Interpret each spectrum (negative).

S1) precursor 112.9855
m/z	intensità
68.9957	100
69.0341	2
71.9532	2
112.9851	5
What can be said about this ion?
Tentatively Trifluoroacetic acid, O=C(O)C(F)(F)F (C2HF3O2, [M-H]-). Retention 77 s. CE 40.
Peak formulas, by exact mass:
- m/z 112.9851 precursor
- m/z 68.9957 CF3- (loss of CO2)
Candidates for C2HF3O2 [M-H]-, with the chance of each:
- Trifluoroacetic acid, O=C(O)C(F)(F)F, p=61%
- 2,2-difluoro-2-hydroxyacetyl fluoride, O=C(F)C(O)(F)F, p=10%
- 3,3,4-trifluorodioxetane, FC1OOC1(F)F, p=4%
- other, p=25%

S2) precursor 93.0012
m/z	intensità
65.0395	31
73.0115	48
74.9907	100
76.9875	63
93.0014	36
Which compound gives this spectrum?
Ion formula probably C2H5O2S-. This ion alone may not settle the call. The spectrum may be mixed. Retention 77 s. CE 40.

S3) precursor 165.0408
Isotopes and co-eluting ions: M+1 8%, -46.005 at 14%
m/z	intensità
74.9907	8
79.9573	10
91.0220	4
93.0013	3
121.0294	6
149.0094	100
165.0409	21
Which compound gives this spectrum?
Tentative formulas, best first: C6H13OS2-, score 0.24. Retention 78 s. CE 40.

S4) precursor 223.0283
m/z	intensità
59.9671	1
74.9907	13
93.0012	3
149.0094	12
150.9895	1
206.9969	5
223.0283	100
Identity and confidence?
Tentative formulas, best first: C7H11O6S-, score 0.82. Top candidate: [M-H]- of C7H12O6S. If C7H11O6S-: peaks explained: 206.9969 C6H7O6S-, 149.0094 C4H5O6-, 93.0012 C2H5O2S-, 74.9907 C2H3OS-. Retention 78 s. CE 40.

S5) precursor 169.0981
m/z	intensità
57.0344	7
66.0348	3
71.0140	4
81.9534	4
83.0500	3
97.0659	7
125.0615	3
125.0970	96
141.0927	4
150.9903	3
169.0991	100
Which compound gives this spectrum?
The ion is C8H13N2O2-. The spectrum may be mixed. Retention 79 s. CE 40.

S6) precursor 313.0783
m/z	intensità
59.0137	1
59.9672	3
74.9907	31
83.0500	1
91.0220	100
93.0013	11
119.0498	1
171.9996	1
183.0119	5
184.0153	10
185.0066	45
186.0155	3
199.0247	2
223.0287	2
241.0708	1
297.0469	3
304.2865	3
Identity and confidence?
Tentative formulas, best first: C14H18ClN2O2S-, score 0.08. The spectrum may be mixed. Retention 79 s. CE 40.

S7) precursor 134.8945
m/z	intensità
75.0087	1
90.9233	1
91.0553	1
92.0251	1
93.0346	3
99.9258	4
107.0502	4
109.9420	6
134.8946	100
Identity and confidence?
Not annotated. Retention 80 s. CE 40.

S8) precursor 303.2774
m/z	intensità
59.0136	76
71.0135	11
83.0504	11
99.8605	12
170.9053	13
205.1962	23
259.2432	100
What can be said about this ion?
Low-mass fragments fit 83.0504 C5H7O-, 71.0135 C3H3O2-, 59.0136 C2H3O2-. The spectrum may be mixed. Retention 81 s. CE 40.

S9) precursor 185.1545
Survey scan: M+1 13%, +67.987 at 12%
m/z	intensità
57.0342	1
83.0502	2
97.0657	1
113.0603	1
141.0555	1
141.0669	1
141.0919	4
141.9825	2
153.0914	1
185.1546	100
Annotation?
Tentatively Undecanoic acid, CCCCCCCCCCC(=O)O or a related isomer (C11H22O2, [M-H]-). Retention 81 s. CE 40.
Peak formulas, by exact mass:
- m/z 185.1546 precursor
- m/z 141.0919 C8H13O2- (loss of C3H8)
- m/z 113.0603 C6H9O2- (loss of C5H12)
- m/z 97.0657 C6H9O- (loss of C5H12O)
- m/z 83.0502 C5H7O- (loss of C6H14O)
- m/z 57.0342 C3H5O- (loss of C8H16O)
Candidates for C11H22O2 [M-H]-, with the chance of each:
- Undecanoic acid, CCCCCCCCCCC(=O)O, p=53%
- other, p=47%

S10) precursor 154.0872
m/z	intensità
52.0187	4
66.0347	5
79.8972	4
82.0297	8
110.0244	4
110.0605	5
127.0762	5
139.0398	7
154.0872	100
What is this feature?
Likely formula C8H13NO2 ([M-H]-, ion C8H12NO2-). Retention 81 s. CE 40.
Peak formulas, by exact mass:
- m/z 154.0872 precursor
- m/z 127.0762 C7H11O2- (loss of HCN)
- m/z 110.0605 C6H8NO- (loss of C2H4O)
- m/z 110.0244 C5H4NO2- (loss of C3H8)
- m/z 82.0297 C4H4NO- (loss of C4H8O)
- m/z 66.0347 C4H4N- (loss of C4H8O2)
- m/z 52.0187 C3H2N- (loss of C5H10O2)

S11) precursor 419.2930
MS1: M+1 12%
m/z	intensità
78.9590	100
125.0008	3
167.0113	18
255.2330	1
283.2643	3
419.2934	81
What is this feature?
Tentative formulas, best first: C22H44O5P-, score 0.61. Top candidate: [M-H]- of C22H45O5P. If C22H44O5P-: assigned ions: 167.0113 C4H8O5P-, 78.9590 O3P-. Retention 83 s. CE 40.

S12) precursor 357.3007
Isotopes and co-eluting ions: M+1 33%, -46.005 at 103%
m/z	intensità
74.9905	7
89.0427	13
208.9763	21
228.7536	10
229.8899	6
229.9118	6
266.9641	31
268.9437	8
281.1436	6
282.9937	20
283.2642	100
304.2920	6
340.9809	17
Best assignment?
The ion is C21H41O4-. Retention 83 s. CE 40.

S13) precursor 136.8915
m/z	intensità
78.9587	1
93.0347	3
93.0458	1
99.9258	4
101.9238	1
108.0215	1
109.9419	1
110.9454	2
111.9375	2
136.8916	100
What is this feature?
No annotation. Retention 84 s. CE 40.

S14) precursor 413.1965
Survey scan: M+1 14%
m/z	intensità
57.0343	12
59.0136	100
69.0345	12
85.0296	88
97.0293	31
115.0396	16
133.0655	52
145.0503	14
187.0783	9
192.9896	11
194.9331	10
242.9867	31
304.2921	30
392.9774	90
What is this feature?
Likely Dimethyldibenzylidene sorbitol, Cc1ccc(C2OC3COC(c4ccc(C)c(C)c4)OC3C(C(O)CO)O2)cc1C or a close isomer (C24H30O6, [M-H]-). Retention 86 s. CE 40.
Peak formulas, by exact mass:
- m/z 145.0503 C6H9O4-
- m/z 133.0655 C9H9O-
- m/z 115.0396 C5H7O3-
- m/z 97.0293 C5H5O2-
- m/z 85.0296 C4H5O2-
- m/z 69.0345 C4H5O-
- m/z 59.0136 C2H3O2-
- m/z 57.0343 C3H5O-
Candidates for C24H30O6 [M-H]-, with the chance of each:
- Dimethyldibenzylidene sorbitol, Cc1ccc(C2OC3COC(c4ccc(C)c(C)c4)OC3C(C(O)CO)O2)cc1C, p=39%
- CCc1ccc(C2OC3COC(c4ccc(CC)cc4)OC3C(C(O)CO)O2)cc1, p=6%
- 2,5-bis(3-phenylprop-2-enoxy)hexane-1,3,4,6-tetrol, OCC(OCC=Cc1ccccc1)C(O)C(O)C(CO)OCC=Cc1ccccc1, p=3%
- other, p=52%

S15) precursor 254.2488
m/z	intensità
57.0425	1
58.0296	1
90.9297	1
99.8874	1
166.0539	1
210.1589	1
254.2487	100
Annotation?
Ion formula probably C16H32NO-. Retention 86 s. CE 40.

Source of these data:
Acquired on: Thermo Q Exactive HF-X Orbitrap
Preparation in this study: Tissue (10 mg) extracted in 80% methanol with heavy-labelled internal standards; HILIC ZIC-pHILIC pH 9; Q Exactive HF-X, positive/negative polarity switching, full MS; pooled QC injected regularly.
Method: data-dependent MS/MS, negative mode
Run type: pooled QC
Sample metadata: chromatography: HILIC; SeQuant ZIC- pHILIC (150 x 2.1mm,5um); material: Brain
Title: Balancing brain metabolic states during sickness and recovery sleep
